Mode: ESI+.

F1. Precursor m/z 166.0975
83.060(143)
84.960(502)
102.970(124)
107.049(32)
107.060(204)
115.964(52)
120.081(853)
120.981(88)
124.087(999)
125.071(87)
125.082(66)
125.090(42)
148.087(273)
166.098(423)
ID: Likely formula C8H11N3O ([M+H]+, ion C8H12N3O+). Retention time: 515 s.
Assigned peaks: 83.060 C4H7N2+ loss of C4H5NO; 107.060 C6H7N2+ loss of C2H5NO; 124.087 C6H10N3+ loss of C2H2O; 125.071 C6H9N2O+ loss of C2H3N; 148.087 C8H10N3+ loss of H2O; 166.098 C8H12N3O+ precursor

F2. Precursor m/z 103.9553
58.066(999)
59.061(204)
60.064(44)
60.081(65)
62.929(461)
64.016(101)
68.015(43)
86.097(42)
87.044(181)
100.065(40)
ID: Formula: undetermined. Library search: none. Retention time: 515 s.

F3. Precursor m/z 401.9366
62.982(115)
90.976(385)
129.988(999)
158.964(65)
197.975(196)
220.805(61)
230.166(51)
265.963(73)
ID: Likely inorganic or metal-containing ion. Retention time: 515 s.

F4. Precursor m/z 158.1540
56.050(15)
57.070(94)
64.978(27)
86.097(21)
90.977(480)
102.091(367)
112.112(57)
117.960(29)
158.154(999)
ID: Likely formula C9H19NO ([M+H]+, ion C9H20NO+). Retention time: 516 s.
Assigned peaks: 57.070 C4H9+; 86.097 C5H12N+ loss of C4H8O; 102.091 C5H12NO+ loss of C4H8; 112.112 C7H14N+ loss of C2H6O; 158.154 C9H20NO+ precursor

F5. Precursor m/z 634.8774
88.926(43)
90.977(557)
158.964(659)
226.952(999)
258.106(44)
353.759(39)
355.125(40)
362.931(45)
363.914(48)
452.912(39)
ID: Likely inorganic or metal-containing ion. Retention time: 517 s.

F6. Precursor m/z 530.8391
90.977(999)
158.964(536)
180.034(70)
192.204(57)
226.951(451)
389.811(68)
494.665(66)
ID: Probably not a sample metabolite as such: salt cluster ion, C5H9O12Cl2Na7K+. Retention time: 520 s.

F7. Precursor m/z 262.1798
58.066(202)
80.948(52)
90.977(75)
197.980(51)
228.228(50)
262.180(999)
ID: Composition C16H24NO2+; not identified further. Retention time: 521 s.

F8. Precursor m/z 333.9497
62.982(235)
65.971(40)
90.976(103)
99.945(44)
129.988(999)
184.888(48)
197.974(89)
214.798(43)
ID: Likely inorganic or metal-containing ion. Retention time: 522 s.

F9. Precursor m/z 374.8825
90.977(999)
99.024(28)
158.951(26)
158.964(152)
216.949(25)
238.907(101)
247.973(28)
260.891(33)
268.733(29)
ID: Likely inorganic or metal-containing ion. Retention time: 524 s.

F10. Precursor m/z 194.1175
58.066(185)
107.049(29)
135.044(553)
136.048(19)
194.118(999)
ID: Tentatively (4-carboxyphenyl)methyl-trimethylazanium, C[N+](C)(C)Cc1ccc(C(=O)O)cc1 (C11H16NO2, [M]+). Retention time: 524 s.
Chance of each structure for C11H16NO2 [M]+: 0.58 (4-carboxyphenyl)methyl-trimethylazanium, C[N+](C)(C)Cc1ccc(C(=O)O)cc1; 0.06 (3-carboxyphenyl)methyl-trimethylazanium, C[N+](C)(C)Cc1cccc(C(=O)O)c1; 0.36 none of these
Assigned peaks: 58.066 C3H8N+; 107.049 C7H7O+ loss of C4H9NO; 135.044 C8H7O2+ loss of C3H9N; 194.118 C11H16NO2+ precursor

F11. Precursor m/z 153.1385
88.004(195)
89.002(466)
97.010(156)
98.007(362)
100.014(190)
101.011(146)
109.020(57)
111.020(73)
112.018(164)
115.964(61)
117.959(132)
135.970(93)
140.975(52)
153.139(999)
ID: Ion formula probably C9H17N2+. A better scan would help confirm this. Some main peaks are unassigned, so the spectrum may be mixed. Retention time: 525 s.

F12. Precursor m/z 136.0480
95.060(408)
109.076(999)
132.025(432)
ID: Ion formula probably C4H7N3NaO+. Retention time: 525 s.

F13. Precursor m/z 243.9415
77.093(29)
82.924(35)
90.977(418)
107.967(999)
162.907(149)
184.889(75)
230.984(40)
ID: Likely inorganic or metal-containing ion. Retention time: 526 s.

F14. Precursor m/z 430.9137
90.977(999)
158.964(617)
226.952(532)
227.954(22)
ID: Probably not a sample metabolite as such: salt cluster ion, C6H6O12Na7+. Retention time: 529 s.

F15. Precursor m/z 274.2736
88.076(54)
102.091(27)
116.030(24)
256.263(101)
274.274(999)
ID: [M+H]+ of C16H35NO2; a weak lead is Lauryldiethanolamine, CCCCCCCCCCCCN(CCO)CCO or something close to it. Retention time: 529 s.
Chance of each structure: 0.43 Lauryldiethanolamine, CCCCCCCCCCCCN(CCO)CCO as [M+H]+; 0.04 Palmitic acid, CCCCCCCCCCCCCCCC(=O)O as [M+NH4]+; 0.53 none of these
Assigned peaks: 88.076 C4H10NO+; 102.091 C5H12NO+; 256.263 C16H34NO+ loss of H2O; 274.274 C16H36NO2+ precursor

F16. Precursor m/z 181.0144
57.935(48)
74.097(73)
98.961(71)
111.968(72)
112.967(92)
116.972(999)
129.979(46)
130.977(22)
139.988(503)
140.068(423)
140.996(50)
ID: Likely inorganic or metal-containing ion. Retention time: 529 s.

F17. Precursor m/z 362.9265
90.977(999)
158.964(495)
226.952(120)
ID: Probably not a sample metabolite as such: salt cluster ion, C5H5O10Na6+. Retention time: 530 s.

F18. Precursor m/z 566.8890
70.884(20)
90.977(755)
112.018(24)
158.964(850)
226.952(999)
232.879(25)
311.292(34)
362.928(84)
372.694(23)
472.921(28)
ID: Likely inorganic or metal-containing ion. Retention time: 530 s.

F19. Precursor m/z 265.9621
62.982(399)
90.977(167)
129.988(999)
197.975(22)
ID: Likely inorganic or metal-containing ion. Retention time: 532 s.

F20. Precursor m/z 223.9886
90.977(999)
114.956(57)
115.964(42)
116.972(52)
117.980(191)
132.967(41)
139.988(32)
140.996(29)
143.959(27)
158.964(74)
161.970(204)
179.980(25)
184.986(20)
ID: Likely inorganic or metal-containing ion. Retention time: 536 s.

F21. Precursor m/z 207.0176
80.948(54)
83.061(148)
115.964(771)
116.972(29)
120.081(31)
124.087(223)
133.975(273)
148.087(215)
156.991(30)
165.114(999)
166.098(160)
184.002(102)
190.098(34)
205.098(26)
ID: Formula: undetermined. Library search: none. Retention time: 537 s.

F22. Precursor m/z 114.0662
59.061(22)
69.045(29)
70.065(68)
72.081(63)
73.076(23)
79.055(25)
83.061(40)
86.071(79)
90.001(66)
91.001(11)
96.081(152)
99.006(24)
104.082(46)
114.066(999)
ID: Composition C4H8N3O+; not identified further. A better scan would help confirm this. Retention time: 537 s.

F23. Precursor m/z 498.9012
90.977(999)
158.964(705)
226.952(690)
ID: Probably not a sample metabolite as such: salt cluster ion, C7H3O10F6Na6+. Retention time: 538 s.

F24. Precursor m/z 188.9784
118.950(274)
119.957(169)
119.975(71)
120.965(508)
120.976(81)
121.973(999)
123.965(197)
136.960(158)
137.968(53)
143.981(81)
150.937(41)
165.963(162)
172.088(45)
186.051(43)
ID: Likely inorganic or metal-containing ion. Retention time: 539 s.

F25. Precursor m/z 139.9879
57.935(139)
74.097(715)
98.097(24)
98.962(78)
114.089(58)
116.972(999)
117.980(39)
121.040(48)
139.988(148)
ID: Likely inorganic or metal-containing ion. A better scan would help confirm this. Retention time: 539 s.

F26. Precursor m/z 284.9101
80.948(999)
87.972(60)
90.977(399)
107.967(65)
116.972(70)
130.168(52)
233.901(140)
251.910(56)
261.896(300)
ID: Likely inorganic or metal-containing ion. Retention time: 540 s.

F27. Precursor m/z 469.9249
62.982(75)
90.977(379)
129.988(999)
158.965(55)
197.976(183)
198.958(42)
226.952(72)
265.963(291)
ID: Likely inorganic or metal-containing ion. Retention time: 540 s.

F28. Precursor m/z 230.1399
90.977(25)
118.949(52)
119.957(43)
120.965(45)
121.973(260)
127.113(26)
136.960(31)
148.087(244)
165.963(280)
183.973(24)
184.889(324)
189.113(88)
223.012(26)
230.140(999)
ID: Composition C12H16N5+; not identified further. A better scan would help confirm this. Retention time: 542 s.

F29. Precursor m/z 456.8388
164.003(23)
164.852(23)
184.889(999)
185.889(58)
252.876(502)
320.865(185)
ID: Likely inorganic or metal-containing ion. Retention time: 542 s.

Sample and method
This injection: blank injection
